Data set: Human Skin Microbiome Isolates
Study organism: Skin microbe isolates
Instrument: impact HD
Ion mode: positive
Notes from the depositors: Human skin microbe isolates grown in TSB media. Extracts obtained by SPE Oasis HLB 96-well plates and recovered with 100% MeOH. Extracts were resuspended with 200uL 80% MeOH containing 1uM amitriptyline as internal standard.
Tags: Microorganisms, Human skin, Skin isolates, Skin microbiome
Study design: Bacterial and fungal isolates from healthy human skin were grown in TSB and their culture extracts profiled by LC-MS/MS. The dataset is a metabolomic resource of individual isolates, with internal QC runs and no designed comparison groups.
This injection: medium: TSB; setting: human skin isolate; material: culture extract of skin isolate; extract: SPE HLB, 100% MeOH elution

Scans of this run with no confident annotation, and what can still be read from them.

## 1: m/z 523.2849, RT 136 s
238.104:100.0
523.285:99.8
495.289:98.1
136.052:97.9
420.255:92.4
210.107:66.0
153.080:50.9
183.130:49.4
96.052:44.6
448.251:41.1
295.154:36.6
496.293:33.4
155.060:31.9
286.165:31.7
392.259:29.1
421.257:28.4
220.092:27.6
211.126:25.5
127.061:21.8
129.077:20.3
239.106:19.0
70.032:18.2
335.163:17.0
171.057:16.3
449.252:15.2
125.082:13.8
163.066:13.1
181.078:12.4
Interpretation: Neutral losses: CO to 495.289, C2H5NO2 to 448.251. Fragments with one fitting formula: 125.082 C5H9N4+.

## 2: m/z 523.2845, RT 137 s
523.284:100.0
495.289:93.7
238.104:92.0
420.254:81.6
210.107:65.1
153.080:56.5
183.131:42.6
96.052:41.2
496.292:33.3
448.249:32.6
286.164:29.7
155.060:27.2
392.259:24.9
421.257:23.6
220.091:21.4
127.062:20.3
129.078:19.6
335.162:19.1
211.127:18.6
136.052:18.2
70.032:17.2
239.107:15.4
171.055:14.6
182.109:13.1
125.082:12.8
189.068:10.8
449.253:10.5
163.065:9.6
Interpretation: Neutral losses: CO to 495.289. Fragments with one fitting formula: 125.082 C5H9N4+.

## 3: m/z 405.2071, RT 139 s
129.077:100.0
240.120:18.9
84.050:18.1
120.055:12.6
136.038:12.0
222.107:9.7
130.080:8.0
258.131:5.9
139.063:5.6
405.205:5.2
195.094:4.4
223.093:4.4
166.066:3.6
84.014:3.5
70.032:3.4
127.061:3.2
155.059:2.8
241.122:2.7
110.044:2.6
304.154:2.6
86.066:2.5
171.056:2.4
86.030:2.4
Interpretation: Likely magnesium adduct ion: MgC14H34N2O8Na+. (p = 0.58)

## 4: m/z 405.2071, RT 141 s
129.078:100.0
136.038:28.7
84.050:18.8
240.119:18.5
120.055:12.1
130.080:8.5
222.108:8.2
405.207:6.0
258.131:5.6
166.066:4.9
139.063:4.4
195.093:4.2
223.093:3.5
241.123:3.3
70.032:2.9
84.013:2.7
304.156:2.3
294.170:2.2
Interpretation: Likely magnesium adduct ion: MgC14H34N2O8Na+. (p = 0.58)

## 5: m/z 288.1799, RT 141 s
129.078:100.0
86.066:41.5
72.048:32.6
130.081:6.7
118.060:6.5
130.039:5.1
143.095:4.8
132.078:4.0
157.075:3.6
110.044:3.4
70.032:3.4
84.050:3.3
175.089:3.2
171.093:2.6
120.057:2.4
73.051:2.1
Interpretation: Likely magnesium adduct ion: MgC13H28O5+. (p = 0.64)

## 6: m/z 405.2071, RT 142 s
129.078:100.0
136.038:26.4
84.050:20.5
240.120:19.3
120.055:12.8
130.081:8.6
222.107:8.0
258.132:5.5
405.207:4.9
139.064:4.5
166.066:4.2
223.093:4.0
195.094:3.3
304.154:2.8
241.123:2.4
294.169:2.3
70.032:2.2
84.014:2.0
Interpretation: Likely magnesium adduct ion: MgC14H34N2O8Na+. (p = 0.58)

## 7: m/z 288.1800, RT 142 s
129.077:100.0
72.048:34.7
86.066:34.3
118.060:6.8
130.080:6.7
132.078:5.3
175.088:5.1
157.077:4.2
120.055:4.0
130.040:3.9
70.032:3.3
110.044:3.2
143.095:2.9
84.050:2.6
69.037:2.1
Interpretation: Likely magnesium adduct ion: MgC13H28O5+. (p = 0.64)

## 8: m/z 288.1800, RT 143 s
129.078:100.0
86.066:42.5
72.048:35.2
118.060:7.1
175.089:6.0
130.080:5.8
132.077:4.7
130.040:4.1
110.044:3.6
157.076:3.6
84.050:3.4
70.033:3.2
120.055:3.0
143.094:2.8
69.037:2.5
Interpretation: Likely magnesium adduct ion: MgC13H28O5+. (p = 0.64)

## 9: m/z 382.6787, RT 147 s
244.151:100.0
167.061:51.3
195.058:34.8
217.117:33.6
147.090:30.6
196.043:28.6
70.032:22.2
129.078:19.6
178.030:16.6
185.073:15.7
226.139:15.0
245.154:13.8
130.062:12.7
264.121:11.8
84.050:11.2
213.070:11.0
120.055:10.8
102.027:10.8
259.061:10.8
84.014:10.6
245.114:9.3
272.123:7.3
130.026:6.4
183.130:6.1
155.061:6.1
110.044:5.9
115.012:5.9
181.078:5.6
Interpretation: Fragments with one fitting formula: 167.061 C11H7N2+, 120.055 C6H6N3+.

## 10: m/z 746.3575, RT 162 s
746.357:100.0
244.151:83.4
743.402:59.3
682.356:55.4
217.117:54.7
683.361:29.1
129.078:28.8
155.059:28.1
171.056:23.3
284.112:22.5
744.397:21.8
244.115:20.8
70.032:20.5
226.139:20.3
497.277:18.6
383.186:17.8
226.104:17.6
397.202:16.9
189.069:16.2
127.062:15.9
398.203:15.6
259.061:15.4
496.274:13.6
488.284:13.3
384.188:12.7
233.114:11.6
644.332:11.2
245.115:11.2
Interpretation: Unassigned.

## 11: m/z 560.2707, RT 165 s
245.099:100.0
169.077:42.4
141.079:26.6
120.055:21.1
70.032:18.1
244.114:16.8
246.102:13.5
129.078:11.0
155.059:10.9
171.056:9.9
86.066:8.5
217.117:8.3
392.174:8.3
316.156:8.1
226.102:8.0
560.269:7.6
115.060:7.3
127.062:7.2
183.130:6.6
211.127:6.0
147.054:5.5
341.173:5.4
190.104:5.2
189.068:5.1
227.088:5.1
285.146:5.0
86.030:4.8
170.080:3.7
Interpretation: Fragments with one fitting formula: 169.077 C11H9N2+, 120.055 C6H6N3+.

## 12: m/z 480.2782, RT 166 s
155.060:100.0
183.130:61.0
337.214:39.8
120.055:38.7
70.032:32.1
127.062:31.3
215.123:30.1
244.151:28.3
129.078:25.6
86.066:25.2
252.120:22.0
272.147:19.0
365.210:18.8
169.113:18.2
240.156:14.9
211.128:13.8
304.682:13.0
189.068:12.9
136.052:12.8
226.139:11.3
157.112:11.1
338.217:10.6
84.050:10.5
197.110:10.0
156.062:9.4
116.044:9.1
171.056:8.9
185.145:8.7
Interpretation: No confident match or formula.

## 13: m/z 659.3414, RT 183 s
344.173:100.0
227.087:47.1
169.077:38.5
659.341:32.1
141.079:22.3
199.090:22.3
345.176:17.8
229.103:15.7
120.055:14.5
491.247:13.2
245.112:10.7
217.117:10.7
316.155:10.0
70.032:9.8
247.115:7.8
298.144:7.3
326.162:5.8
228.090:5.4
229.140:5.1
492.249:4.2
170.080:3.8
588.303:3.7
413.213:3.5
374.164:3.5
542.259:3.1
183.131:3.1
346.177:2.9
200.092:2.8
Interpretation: Tentative composition C32H47N6O9+. The call may need more than this one scan. (p = 0.75).
Possible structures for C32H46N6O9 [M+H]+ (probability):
  CC(N)C(=O)N1CCCC1C(=O)NC(Cc1ccccc1)C(=O)N1CCCC1C(=O)NC(CCC(=O)O)C(=O)NC(C(=O)O)C(C)C (in silico), p=0.15
  not listed, p=0.85
Annotated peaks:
  120.055 = C6H6N3+
  169.077 = C11H9N2+
  227.087 = C6H15N2O7+
  229.103 = C6H17N2O7+
  229.140 = C8H17N6O2+
  245.112 = C8H15N5O4+•
  247.115 = C7H15N6O4+
  298.144 = C18H20NO3+
  326.162 = C17H20N5O2+
  344.173 = C19H24N2O4+•
  491.247 = C19H35N6O9+
  659.341 = precursor

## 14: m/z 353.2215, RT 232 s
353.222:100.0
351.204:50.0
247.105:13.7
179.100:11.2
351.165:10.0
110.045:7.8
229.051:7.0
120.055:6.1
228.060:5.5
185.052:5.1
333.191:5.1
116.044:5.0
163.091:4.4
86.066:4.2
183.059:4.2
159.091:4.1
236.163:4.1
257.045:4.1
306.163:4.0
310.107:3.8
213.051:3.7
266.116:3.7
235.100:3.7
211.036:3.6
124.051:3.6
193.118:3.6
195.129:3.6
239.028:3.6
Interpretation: Fragments with one fitting formula: 124.051 C5H6N3O+, 120.055 C6H6N3+.

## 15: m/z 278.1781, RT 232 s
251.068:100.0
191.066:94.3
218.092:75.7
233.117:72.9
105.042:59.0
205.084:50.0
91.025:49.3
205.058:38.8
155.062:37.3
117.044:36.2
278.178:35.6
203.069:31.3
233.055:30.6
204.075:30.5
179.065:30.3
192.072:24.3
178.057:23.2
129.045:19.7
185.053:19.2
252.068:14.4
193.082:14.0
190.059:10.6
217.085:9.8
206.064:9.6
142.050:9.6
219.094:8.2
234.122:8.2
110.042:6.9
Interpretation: Unassigned.

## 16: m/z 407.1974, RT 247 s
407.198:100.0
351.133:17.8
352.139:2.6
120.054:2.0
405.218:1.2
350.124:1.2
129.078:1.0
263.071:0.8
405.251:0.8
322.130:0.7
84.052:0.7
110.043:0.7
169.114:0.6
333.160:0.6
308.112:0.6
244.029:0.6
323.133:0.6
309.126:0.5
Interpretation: Neutral losses: C4H8 to 351.133. Formula candidates: C24H27N2O4+ (score 0.50, explains 40%). The first would be C24H26N2O4 as [M+H]+. Assuming C24H27N2O4+: peaks explained: 351.133 C20H19N2O4+, 263.071 C17H11O3+.

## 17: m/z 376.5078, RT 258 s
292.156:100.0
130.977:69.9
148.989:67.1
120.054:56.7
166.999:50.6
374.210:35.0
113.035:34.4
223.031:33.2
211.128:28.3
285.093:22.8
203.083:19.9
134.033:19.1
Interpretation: Reads as inorganic or metal-containing ion. This scan alone may not settle the call. (p = 0.78)

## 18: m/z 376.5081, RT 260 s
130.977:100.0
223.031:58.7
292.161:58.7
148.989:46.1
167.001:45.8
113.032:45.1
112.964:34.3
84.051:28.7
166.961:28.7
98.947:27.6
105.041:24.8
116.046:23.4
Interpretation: Reads as inorganic or metal-containing ion. This scan alone may not settle the call. (p = 0.77)

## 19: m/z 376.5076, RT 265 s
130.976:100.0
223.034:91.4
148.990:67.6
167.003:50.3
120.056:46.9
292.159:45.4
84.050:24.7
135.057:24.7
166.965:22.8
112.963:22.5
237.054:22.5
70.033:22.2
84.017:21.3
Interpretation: Reads as inorganic or metal-containing ion. This scan alone may not settle the call. (p = 0.78)
